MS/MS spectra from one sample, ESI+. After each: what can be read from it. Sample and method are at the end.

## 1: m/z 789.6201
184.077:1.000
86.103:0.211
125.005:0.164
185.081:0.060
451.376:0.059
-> Probably PC 36:1, C44H86NO8P, as [M+H]+. The selected precursor is its M+1 isotope peak. (p = 0.76). RT 282 s.

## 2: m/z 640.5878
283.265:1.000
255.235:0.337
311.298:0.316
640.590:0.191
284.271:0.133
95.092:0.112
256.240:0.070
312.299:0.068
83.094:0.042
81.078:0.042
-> Tentative composition C39H78NO5+. RT 301 s.
Peak formulas, by exact mass: 255.235 = C16H31O2+; 283.265 = C18H35O2+; 311.298 = C20H39O2+; 640.590 = precursor

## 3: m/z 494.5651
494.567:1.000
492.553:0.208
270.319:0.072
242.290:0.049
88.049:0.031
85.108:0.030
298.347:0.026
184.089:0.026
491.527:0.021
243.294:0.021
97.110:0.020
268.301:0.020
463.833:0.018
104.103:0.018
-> Tentative composition C34H72N+. RT 305 s.

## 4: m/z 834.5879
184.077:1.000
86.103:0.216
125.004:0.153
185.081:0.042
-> Probably PC 36:2;O3, C44H84NO11P, as [M+H]+. (p = 0.74). RT 326 s.
Peak formulas, by exact mass: 184.077 = C12H10NO+

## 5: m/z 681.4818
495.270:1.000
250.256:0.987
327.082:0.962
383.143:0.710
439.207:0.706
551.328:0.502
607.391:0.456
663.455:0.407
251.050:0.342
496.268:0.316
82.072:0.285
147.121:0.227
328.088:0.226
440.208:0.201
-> Tentative composition C42H67NO4P+. The selected precursor is its M+1 isotope peak. (p = 0.63). RT 425 s.

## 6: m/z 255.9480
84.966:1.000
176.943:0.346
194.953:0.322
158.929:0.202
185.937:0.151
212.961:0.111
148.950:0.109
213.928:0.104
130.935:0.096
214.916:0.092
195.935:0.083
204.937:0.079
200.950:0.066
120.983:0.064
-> Reads as inorganic or metal-containing ion. This scan alone may not settle the call. (p = 0.77). RT 540 s.

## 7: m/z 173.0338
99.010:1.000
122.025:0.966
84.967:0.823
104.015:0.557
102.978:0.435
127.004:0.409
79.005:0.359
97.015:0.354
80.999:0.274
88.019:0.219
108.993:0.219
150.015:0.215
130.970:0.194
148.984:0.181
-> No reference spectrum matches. Formula: undetermined. RT 545 s.

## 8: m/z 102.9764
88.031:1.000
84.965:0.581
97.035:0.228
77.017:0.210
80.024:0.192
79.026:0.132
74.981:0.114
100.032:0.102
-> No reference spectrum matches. Formula: undetermined. Losses from the precursor: H2O to 84.965, CO to 74.981. RT 618 s.

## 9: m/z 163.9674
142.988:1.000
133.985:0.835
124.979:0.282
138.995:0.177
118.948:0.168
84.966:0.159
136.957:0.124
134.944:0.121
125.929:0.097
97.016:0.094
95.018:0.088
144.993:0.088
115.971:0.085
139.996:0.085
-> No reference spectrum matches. Formula: undetermined. Losses from the precursor: HCN to 136.957, CH3NO to 118.948. RT 625 s.

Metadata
Organism or sample type: Mus musculus
Instrument: impact
Preparation in this study: Tissue homogenized in 50% methanol (aqueous) then 3:1 dichloromethane:methanol (organic); UHPLC C8 column, water/acetonitrile with 0.1% formic acid; Bruker Maxis Impact HD QTOF, positive mode, data-dependent MS/MS.
Extract: organic (dichloromethane:methanol 3:1)
Time: 8 weeks post-infection
Treatment: uninfected control
Material: ear tissue, lesion-adjacent edge or matched edge
Data set: Leishmania major ear infection Apr 2017
Tags: cutaneous leishmaniasis, ear
